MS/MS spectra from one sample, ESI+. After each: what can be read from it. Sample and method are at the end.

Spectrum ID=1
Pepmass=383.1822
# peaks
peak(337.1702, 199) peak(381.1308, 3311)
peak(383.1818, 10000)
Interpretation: Ion formula C21H28NaO5+; adduct and structure open. This scan alone may not settle the call. Retention time: 6.5 min.

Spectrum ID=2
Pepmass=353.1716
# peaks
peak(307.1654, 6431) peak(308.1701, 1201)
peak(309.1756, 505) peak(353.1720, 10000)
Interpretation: Likely formula C20H26O4 ([M+Na]+, ion C20H26NaO4+). Estimated probability 0.79. Retention time: 6.6 min.
Peak formulas, by exact mass: 307.1654 = C19H24NaO2+; 353.1720 = C20H26NaO4+ precursor

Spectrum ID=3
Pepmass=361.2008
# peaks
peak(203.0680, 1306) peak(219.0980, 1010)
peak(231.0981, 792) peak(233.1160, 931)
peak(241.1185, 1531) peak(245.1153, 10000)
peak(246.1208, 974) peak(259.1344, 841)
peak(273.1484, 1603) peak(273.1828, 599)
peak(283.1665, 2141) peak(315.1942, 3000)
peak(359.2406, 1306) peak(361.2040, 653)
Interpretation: Likely formula C21H28O5 ([M+H]+, ion C21H29O5+). Estimated probability 0.76. Retention time: 6.5 min.
Peak formulas, by exact mass: 203.0680 = C12H11O3+; 219.0980 = C13H15O3+; 231.0981 = C14H15O3+; 233.1160 = C14H17O3+; 241.1185 = C16H17O2+; 245.1153 = C15H17O3+; 273.1484 = C17H21O3+; 273.1828 = C18H25O2+; 283.1665 = C19H23O2+; 315.1942 = C20H27O3+

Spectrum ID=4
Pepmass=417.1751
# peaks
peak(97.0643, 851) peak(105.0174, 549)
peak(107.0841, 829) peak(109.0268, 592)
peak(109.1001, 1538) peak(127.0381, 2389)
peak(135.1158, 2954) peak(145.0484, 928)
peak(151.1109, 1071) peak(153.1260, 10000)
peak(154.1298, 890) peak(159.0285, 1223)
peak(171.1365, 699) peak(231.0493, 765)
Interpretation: Ion formula C19H29O10+; adduct and structure open. This scan alone may not settle the call. Estimated probability 0.95. Retention time: 4.0 min.
Peak formulas, by exact mass: 97.0643 = C6H9O+; 105.0174 = C3H5O4+; 107.0841 = C8H11+; 109.0268 = C6H5O2+; 109.1001 = C8H13+; 127.0381 = C6H7O3+; 135.1158 = C10H15+; 145.0484 = C6H9O4+; 151.1109 = C10H15O+; 153.1260 = C10H17O+; 159.0285 = C6H7O5+; 171.1365 = C10H19O2+; 231.0493 = C9H11O7+

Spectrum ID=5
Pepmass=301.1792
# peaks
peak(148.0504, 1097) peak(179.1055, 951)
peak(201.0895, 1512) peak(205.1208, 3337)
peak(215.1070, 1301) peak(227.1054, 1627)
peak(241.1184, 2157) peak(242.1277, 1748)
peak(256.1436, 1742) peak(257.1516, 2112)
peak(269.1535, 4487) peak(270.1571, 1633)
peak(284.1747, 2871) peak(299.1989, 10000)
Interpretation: Best ion formula, uncertain: C19H25O3+. Estimated probability 0.84. Retention time: 5.7 min.
Possible structures for C19H24O3 [M+H]+ (probability): 2-methoxyestrone, COc1cc2c(cc1O)CCC1C2CCC2(C)C(=O)CCC12: 27%; Sageone, CC(C)c1cc2c(c(O)c1O)C1=C(CC2)C(C)(C)CCC1=O: 12%; other: 61%
Peak formulas, by exact mass: 179.1055 = C11H15O2+; 201.0895 = C13H13O2+; 205.1208 = C13H17O2+; 215.1070 = C14H15O2+; 227.1054 = C15H15O2+; 241.1184 = C16H17O2+; 257.1516 = C17H21O2+; 269.1535 = C18H21O2+

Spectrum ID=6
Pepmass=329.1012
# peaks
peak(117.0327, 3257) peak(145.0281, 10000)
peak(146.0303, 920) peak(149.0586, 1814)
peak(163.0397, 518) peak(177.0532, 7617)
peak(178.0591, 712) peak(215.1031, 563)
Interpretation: Likely formula C18H16O6 ([M+H]+, ion C18H17O6+). Estimated probability 0.84. Retention time: 5.4 min.
Peak formulas, by exact mass: 117.0327 = C8H5O+; 145.0281 = C9H5O2+; 149.0586 = C9H9O2+; 177.0532 = C10H9O3+

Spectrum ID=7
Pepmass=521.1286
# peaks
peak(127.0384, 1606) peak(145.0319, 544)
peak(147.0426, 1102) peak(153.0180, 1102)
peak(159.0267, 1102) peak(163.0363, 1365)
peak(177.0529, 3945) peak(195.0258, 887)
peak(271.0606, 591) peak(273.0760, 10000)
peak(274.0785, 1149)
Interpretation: Best ion formula, uncertain: C24H25O13+. Estimated probability 0.76. Retention time: 4.0 min.
Possible structures for C24H24O13 [M+H]+ (probability): O=C(O)CC(=O)OCC1OC(Oc2cc(O)c3c(c2)OC(c2ccc(O)cc2)CC3=O)C(O)C(O)C1O: 12%; other: 88%
Peak formulas, by exact mass: 127.0384 = C6H7O3+; 147.0426 = C9H7O2+; 153.0180 = C7H5O4+; 159.0267 = C6H7O5+; 163.0363 = C9H7O3+; 177.0529 = C10H9O3+; 195.0258 = C9H7O5+; 271.0606 = C15H11O5+; 273.0760 = C15H13O5+

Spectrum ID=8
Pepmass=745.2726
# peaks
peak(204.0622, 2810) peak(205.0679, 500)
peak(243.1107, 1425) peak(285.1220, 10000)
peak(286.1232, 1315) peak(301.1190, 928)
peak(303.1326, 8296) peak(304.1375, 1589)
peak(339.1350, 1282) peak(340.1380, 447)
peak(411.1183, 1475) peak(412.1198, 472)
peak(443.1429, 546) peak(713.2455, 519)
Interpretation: Likely formula C38H40N4O12 ([M+H]+, ion C38H41N4O12+). Class: Tetrapyrroles and derivatives. Estimated probability 0.81. Retention time: 5.1 min.
Possible structures for C38H40N4O12 [M+H]+ (probability): COC(=O)C1C(=O)c2c([nH]c(Cc3[nH]c(C=O)c(C)c3CCOC(=O)CC(=O)O)c2C)C1c1[nH]c(C=C2NC(=O)C(C3CO3)=C2C)c(C)c1CCC(=O)O (in silico): 19%; other: 81%
Peak formulas, by exact mass: 243.1107 = C14H15N2O2+; 285.1220 = C16H17N2O3+; 301.1190 = C21H17O2+; 303.1326 = C16H19N2O4+; 713.2455 = C37H37N4O11+

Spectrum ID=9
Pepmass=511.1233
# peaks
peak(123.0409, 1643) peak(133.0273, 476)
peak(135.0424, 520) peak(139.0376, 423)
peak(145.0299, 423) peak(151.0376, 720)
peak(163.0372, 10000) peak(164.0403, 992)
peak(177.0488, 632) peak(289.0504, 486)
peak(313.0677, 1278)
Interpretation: Ion formula C26H23O11+; adduct and structure open. This scan alone may not settle the call. Estimated probability 0.93. Retention time: 4.7 min.
Peak formulas, by exact mass: 133.0273 = C8H5O2+; 135.0424 = C8H7O2+; 139.0376 = C7H7O3+; 151.0376 = C8H7O3+; 163.0372 = C9H7O3+; 313.0677 = C17H13O6+

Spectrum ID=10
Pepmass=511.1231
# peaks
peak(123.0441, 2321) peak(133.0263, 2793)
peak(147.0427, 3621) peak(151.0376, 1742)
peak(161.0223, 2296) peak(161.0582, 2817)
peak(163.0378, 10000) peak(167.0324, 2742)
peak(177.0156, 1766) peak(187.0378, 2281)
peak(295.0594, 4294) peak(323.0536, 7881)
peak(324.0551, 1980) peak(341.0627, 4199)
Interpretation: Likely formula C26H22O11 ([M+H]+, ion C26H23O11+). Estimated probability 0.76. Retention time: 4.9 min.
Peak formulas, by exact mass: 123.0441 = C7H7O2+; 133.0263 = C8H5O2+; 147.0427 = C9H7O2+; 151.0376 = C8H7O3+; 161.0223 = C9H5O3+; 161.0582 = C10H9O2+; 163.0378 = C9H7O3+; 167.0324 = C8H7O4+; 177.0156 = C9H5O4+; 187.0378 = C11H7O3+; 295.0594 = C17H11O5+; 323.0536 = C18H11O6+; 341.0627 = C18H13O7+

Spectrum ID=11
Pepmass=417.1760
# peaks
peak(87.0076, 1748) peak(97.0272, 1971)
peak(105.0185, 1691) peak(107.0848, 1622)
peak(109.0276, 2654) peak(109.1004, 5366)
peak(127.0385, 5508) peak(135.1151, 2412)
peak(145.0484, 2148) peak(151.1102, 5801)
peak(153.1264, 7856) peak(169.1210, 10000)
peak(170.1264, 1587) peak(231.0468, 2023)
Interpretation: Ion formula C19H29O10+; adduct and structure open. This scan alone may not settle the call. Estimated probability 0.96. Retention time: 3.9 min.
Peak formulas, by exact mass: 87.0076 = C3H3O3+; 97.0272 = C5H5O2+; 105.0185 = C3H5O4+; 107.0848 = C8H11+; 109.0276 = C6H5O2+; 109.1004 = C8H13+; 127.0385 = C6H7O3+; 135.1151 = C10H15+; 145.0484 = C6H9O4+; 151.1102 = C10H15O+; 153.1264 = C10H17O+; 169.1210 = C10H17O2+; 231.0468 = C9H11O7+

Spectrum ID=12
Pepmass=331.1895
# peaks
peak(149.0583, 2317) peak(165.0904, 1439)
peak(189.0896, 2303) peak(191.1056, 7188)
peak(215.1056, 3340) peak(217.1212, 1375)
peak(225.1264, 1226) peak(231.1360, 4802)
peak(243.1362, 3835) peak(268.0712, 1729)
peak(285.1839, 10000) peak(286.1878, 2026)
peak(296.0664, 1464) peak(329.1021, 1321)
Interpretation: Tentatively Carnosol, CC(C)c1cc2c(c(O)c1O)C13CCCC(C)(C)C1CC2OC3=O or a related isomer (C20H26O4, [M+H]+). Estimated probability 0.58. Retention time: 6.4 min.
Possible structures for C20H26O4 [M+H]+ (probability): Carnosol, CC(C)c1cc2c(c(O)c1O)C13CCCC(C)(C)C1CC2OC3=O: 16%; CC(C)c1cc2c(c(O)c1O)C13CCCC(C)(COC1=O)C3CC2: 12%; CC(C)c1cc2c(c(O)c1O)C1C3CCC(C)(C)C1CC2OC3=O: 6%; CC(C)c1cc(O)c2c(c1O)C1CC3C(C)(C)CCCC23C(=O)O1: 6%; CC(C)c1c(O)cc2c(c1O)C1CC3C(C)(C)CCCC23C(=O)O1: 4%; other: 56%
Peak formulas, by exact mass: 149.0583 = C9H9O2+; 165.0904 = C10H13O2+; 189.0896 = C12H13O2+; 191.1056 = C12H15O2+; 215.1056 = C14H15O2+; 217.1212 = C14H17O2+; 225.1264 = C16H17O+; 231.1360 = C15H19O2+; 243.1362 = C16H19O2+; 285.1839 = C19H25O2+

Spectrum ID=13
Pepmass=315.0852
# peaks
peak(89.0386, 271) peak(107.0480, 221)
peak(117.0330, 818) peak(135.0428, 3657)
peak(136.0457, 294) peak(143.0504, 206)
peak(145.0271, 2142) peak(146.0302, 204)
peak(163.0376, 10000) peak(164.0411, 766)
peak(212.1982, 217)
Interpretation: Likely formula C17H14O6 ([M+H]+, ion C17H15O6+). Estimated probability 0.82. Retention time: 5.0 min.
Possible structures for C17H14O6 [M+H]+ (probability): 3,4-Dihydroxycinnamoyl-(Z)-2-(3,4-dihydroxyphenyl)ethenol, O=C(C=Cc1ccc(O)c(O)c1)OC=Cc1ccc(O)c(O)c1: 27%; O=C(C=Cc1ccc(O)c(O)c1)Cc1ccc(O)cc1C(=O)O: 6%; O=C(C=Cc1ccc(O)c(O)c1)OC=Cc1cc(O)cc(O)c1: 4%; other: 63%
Peak formulas, by exact mass: 117.0330 = C8H5O+; 135.0428 = C8H7O2+; 145.0271 = C9H5O2+; 163.0376 = C9H7O3+

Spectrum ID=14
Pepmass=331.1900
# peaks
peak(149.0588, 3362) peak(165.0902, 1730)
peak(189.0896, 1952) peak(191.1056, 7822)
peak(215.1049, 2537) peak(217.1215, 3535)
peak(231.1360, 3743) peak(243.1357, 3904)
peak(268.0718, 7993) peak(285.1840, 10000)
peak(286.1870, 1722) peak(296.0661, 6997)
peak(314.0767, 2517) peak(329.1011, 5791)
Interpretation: Tentatively Carnosol, CC(C)c1cc2c(c(O)c1O)C13CCCC(C)(C)C1CC2OC3=O or a related isomer (C20H26O4, [M+H]+). Estimated probability 0.59. Retention time: 6.4 min.
Possible structures for C20H26O4 [M+H]+ (probability): Carnosol, CC(C)c1cc2c(c(O)c1O)C13CCCC(C)(C)C1CC2OC3=O: 35%; CC(C)c1cc(O)c2c(c1O)C1CC3C(C)(C)CCCC23C(=O)O1: 13%; CC(C)c1cc2c(c(O)c1O)C13CCCC(C)(COC1=O)C3CC2: 11%; CC(C)c1cc2c(c(O)c1O)C1(C(=O)O)CCCC3(C)CC31CC2: 4%; other: 37%
Peak formulas, by exact mass: 149.0588 = C9H9O2+; 165.0902 = C10H13O2+; 189.0896 = C12H13O2+; 191.1056 = C12H15O2+; 215.1049 = C14H15O2+; 217.1215 = C14H17O2+; 231.1360 = C15H19O2+; 243.1357 = C16H19O2+; 285.1840 = C19H25O2+

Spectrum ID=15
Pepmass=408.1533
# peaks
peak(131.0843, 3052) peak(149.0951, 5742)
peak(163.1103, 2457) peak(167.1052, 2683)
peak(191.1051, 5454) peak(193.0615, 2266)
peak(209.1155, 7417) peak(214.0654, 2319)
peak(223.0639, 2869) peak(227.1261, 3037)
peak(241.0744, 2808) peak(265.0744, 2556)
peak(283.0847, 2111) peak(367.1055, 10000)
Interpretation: No annotation. Retention time: 3.1 min.

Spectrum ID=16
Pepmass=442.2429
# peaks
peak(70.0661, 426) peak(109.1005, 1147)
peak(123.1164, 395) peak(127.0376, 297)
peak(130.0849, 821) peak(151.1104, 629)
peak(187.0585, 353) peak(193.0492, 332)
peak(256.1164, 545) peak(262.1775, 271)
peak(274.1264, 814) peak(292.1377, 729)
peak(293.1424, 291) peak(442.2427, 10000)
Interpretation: Ranked ion formulas (unconfirmed): C22H36NO8+, score 0.78. If C22H36NO8+: peaks explained: 292.1377 C12H22NO7+, 274.1264 C12H20NO6+, 262.1775 C16H24NO2+, 256.1164 C12H18NO5+, 193.0492 C10H9O4+, 187.0585 C8H11O5+, 151.1104 C10H15O+, 130.0849 C6H12NO2+, 127.0376 C6H7O3+, 123.1164 C9H15+, 109.1005 C8H13+, 70.0661 C4H8N+. Neutral losses: C6H12O6 to 262.1775. Retention time: 3.5 min.

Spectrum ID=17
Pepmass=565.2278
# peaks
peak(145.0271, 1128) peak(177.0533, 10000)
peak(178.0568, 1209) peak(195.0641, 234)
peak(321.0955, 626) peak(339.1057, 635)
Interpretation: Likely formula C28H36O12 ([M+H]+, ion C28H37O12+). Estimated probability 0.81. Retention time: 4.5 min.
Possible structures for C28H36O12 [M+H]+ (probability): COc1cc(C=CC(=O)OCC2OC(OCCC=CCC3C(=O)CCC3CC(=O)O)C(O)C(O)C2O)ccc1O: 48%; other: 52%
Peak formulas, by exact mass: 145.0271 = C9H5O2+; 177.0533 = C10H9O3+; 321.0955 = C16H17O7+; 339.1057 = C16H19O8+

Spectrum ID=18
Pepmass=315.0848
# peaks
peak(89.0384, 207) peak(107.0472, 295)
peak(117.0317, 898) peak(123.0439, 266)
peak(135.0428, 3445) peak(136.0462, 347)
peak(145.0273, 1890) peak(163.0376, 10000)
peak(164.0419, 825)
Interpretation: Likely formula C17H14O6 ([M+H]+, ion C17H15O6+). Estimated probability 0.82. Retention time: 4.8 min.
Possible structures for C17H14O6 [M+H]+ (probability): 3,4-Dihydroxycinnamoyl-(Z)-2-(3,4-dihydroxyphenyl)ethenol, O=C(C=Cc1ccc(O)c(O)c1)OC=Cc1ccc(O)c(O)c1: 27%; O=C(C=Cc1ccc(O)c(O)c1)Cc1ccc(O)cc1C(=O)O: 6%; O=C(C=Cc1ccc(O)c(O)c1)OC=Cc1cc(O)cc(O)c1: 4%; other: 63%
Peak formulas, by exact mass: 117.0317 = C8H5O+; 135.0428 = C8H7O2+; 145.0273 = C9H5O2+; 163.0376 = C9H7O3+

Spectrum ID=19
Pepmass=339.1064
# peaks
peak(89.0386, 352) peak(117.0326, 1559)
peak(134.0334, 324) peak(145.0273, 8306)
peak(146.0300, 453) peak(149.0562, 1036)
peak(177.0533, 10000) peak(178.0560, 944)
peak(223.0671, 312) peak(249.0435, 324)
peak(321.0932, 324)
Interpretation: Tentatively HY-N2723, COc1cc(C=CC(=O)OCC2OC(O)C(O)C(O)C2O)ccc1O or a related isomer (C16H20O9, [M+H-H2O]+). Class: Cinnamic acids and derivatives. Estimated probability 0.51. Retention time: 4.5 min.
Possible structures for C16H20O9 [M+H-H2O]+ (probability): HY-N2723, COc1cc(C=CC(=O)OCC2OC(O)C(O)C(O)C2O)ccc1O: 19%; Feruloyl Hexoside, COc1cc(C=CC(=O)OC2OC(CO)C(O)C(O)C2O)ccc1O: 14%; other: 67%
Peak formulas, by exact mass: 117.0326 = C8H5O+; 145.0273 = C9H5O2+; 177.0533 = C10H9O3+

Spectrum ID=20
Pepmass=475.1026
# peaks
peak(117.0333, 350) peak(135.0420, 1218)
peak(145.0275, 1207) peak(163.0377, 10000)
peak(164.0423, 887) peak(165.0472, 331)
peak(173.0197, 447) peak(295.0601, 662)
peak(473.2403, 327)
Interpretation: Likely formula C26H18O9 ([M+H]+, ion C26H19O9+). Estimated probability 0.71. Retention time: 5.2 min.
Peak formulas, by exact mass: 135.0420 = C8H7O2+; 145.0275 = C9H5O2+; 163.0377 = C9H7O3+; 295.0601 = C17H11O5+

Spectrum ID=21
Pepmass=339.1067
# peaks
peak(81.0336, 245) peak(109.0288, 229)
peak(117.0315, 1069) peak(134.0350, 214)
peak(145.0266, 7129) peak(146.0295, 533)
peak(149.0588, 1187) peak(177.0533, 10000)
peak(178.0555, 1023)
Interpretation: Tentatively HY-N2723, COc1cc(C=CC(=O)OCC2OC(O)C(O)C(O)C2O)ccc1O or a related isomer (C16H20O9, [M+H-H2O]+). Class: Cinnamic acids and derivatives. Estimated probability 0.51. Retention time: 3.1 min.
Possible structures for C16H20O9 [M+H-H2O]+ (probability): HY-N2723, COc1cc(C=CC(=O)OCC2OC(O)C(O)C(O)C2O)ccc1O: 19%; Feruloyl Hexoside, COc1cc(C=CC(=O)OC2OC(CO)C(O)C(O)C2O)ccc1O: 14%; other: 67%
Peak formulas, by exact mass: 117.0315 = C8H5O+; 145.0266 = C9H5O2+; 149.0588 = C9H9O2+; 177.0533 = C10H9O3+

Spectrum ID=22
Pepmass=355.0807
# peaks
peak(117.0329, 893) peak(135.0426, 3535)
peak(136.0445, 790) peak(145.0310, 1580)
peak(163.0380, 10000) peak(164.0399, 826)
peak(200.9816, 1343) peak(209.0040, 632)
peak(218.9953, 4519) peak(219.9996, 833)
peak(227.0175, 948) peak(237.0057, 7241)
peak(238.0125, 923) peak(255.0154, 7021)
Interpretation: Best ion formula, uncertain: C19H15O7+. This scan alone may not settle the call. Some main peaks are unassigned, so the spectrum may be mixed. Retention time: 5.0 min.

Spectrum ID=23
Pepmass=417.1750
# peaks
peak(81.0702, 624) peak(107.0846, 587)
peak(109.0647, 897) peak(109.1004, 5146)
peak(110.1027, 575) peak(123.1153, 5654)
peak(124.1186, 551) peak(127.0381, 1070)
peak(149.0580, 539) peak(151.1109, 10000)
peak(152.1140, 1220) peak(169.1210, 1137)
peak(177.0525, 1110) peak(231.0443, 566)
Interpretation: Likely formula C19H28O10 ([M+H]+, ion C19H29O10+). Estimated probability 0.73. Retention time: 3.8 min.
Peak formulas, by exact mass: 81.0702 = C6H9+; 107.0846 = C8H11+; 109.0647 = C7H9O+; 109.1004 = C8H13+; 123.1153 = C9H15+; 127.0381 = C6H7O3+; 149.0580 = C9H9O2+; 151.1109 = C10H15O+; 169.1210 = C10H17O2+; 177.0525 = C10H9O3+

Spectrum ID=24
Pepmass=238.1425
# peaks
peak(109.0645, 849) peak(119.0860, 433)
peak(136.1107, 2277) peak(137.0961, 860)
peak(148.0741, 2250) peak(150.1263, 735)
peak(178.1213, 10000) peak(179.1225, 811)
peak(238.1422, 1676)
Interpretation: Likely formula C13H19NO3 ([M+H]+, ion C13H20NO3+). Estimated probability 0.86. Retention time: 5.5 min.
Peak formulas, by exact mass: 109.0645 = C7H9O+; 119.0860 = C9H11+; 136.1107 = C9H14N+; 137.0961 = C9H13O+; 148.0741 = C9H10NO+; 150.1263 = C10H16N+; 178.1213 = C11H16NO+; 238.1422 = C13H20NO3+ precursor

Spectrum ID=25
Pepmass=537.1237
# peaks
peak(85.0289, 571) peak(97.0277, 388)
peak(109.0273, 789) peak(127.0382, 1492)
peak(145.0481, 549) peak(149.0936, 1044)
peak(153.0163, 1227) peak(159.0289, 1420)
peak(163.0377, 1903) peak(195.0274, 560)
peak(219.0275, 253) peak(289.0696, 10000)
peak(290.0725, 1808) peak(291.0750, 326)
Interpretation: Tentatively O=C(O)CC(=O)OCC1OC(Oc2cc(O)c3c(c2)OC(c2ccc(O)c(O)c2)CC3=O)C(O)C(O)C1O or a related isomer (C24H24O14, [M+H]+). Class: Flavonoids. Estimated probability 0.53. Retention time: 3.8 min.
Possible structures for C24H24O14 [M+H]+ (probability): O=C(O)CC(=O)OCC1OC(Oc2cc(O)c3c(c2)OC(c2ccc(O)c(O)c2)CC3=O)C(O)C(O)C1O: 38%; O=C(O)CC(=O)OCC1OC(Oc2cc(O)cc3c2C(=O)CC(c2ccc(O)c(O)c2)O3)C(O)C(O)C1O (in silico): 6%; other: 56%
Peak formulas, by exact mass: 85.0289 = C4H5O2+; 109.0273 = C6H5O2+; 127.0382 = C6H7O3+; 145.0481 = C6H9O4+; 149.0936 = C10H13O+; 153.0163 = C7H5O4+; 159.0289 = C6H7O5+; 163.0377 = C9H7O3+; 195.0274 = C9H7O5+; 289.0696 = C15H13O6+

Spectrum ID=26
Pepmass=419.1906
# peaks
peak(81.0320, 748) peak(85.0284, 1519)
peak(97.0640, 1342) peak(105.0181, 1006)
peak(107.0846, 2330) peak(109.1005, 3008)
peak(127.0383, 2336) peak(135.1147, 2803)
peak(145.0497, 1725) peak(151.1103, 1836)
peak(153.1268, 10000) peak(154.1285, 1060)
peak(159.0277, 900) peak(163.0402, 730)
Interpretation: Likely formula C19H30O10 ([M+H]+, ion C19H31O10+). Estimated probability 0.71. Retention time: 4.0 min.
Possible structures for C19H30O10 [M+H]+ (probability): CC(C)C1=CC(OC2OC(COC(=O)CC(=O)O)C(O)C(O)C2O)C(C)(O)CC1: 13%; CC(C)C1=C(OC2OC(COC(=O)CC(=O)O)C(O)C(O)C2O)CC(C)(O)CC1: 5%; other: 82%
Peak formulas, by exact mass: 81.0320 = C5H5O+; 85.0284 = C4H5O2+; 97.0640 = C6H9O+; 105.0181 = C3H5O4+; 107.0846 = C8H11+; 109.1005 = C8H13+; 127.0383 = C6H7O3+; 135.1147 = C10H15+; 145.0497 = C6H9O4+; 151.1103 = C10H15O+; 153.1268 = C10H17O+; 159.0277 = C6H7O5+

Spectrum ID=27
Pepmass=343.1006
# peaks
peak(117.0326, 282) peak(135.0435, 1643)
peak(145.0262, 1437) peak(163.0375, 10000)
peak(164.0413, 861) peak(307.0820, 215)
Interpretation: Tentatively Caffeic acid hexoside, O=C(C=Cc1ccc(O)c(O)c1)OC1OC(CO)C(O)C(O)C1O or a related isomer (C15H18O9, [M+H]+). Estimated probability 0.60. Retention time: 2.3 min.
Possible structures for C15H18O9 [M+H]+ (probability): Caffeic acid hexoside, O=C(C=Cc1ccc(O)c(O)c1)OC1OC(CO)C(O)C(O)C1O: 60%; Caffeic acid 3-glucoside, O=C(O)C=Cc1ccc(O)c(OC2OC(CO)C(O)C(O)C2O)c1: 4%; other: 36%
Peak formulas, by exact mass: 135.0435 = C8H7O2+; 145.0262 = C9H5O2+; 163.0375 = C9H7O3+

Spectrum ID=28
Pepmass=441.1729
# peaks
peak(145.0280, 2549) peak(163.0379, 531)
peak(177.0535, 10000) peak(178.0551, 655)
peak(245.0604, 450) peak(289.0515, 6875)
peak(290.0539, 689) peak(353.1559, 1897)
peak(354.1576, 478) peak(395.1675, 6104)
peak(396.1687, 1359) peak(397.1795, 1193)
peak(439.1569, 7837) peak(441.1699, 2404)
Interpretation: Likely formula C19H30O10 ([M+Na]+, ion C19H30NaO10+). This scan alone may not settle the call. Estimated probability 0.89. Retention time: 4.0 min.
Possible structures for C19H30O10 [M+Na]+ (probability): CC(C)C1=CC(OC2OC(COC(=O)CC(=O)O)C(O)C(O)C2O)C(C)(O)CC1: 14%; C=CC(C)(O)CCC=C(C)COC1OC(COC(=O)CC(=O)O)C(O)C(O)C1O (in silico): 4%; other: 82%
Peak formulas, by exact mass: 145.0280 = C9H5O2+; 163.0379 = C9H7O3+; 177.0535 = C10H9O3+; 245.0604 = C8H14NaO7+; 395.1675 = C18H28NaO8+; 397.1795 = C18H30NaO8+; 441.1699 = C19H30NaO10+ precursor

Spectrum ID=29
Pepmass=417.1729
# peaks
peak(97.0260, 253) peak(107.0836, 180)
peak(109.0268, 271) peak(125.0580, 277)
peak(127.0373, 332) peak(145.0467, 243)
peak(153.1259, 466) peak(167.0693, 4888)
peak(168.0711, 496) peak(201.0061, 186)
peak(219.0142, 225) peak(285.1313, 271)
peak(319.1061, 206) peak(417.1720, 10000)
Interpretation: Likely formula C19H28O10 ([M+H]+, ion C19H29O10+). This scan alone may not settle the call. Estimated probability 0.70. Retention time: 3.5 min.
Peak formulas, by exact mass: 109.0268 = C6H5O2+; 125.0580 = C7H9O2+; 127.0373 = C6H7O3+; 153.1259 = C10H17O+; 167.0693 = C9H11O3+; 285.1313 = C14H21O6+; 417.1720 = C19H29O10+ precursor

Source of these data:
Source given for the study: food metagenome
Acquired on: maXis
Method: dilution 1x
Study: GFOP - subsets - Qemistree
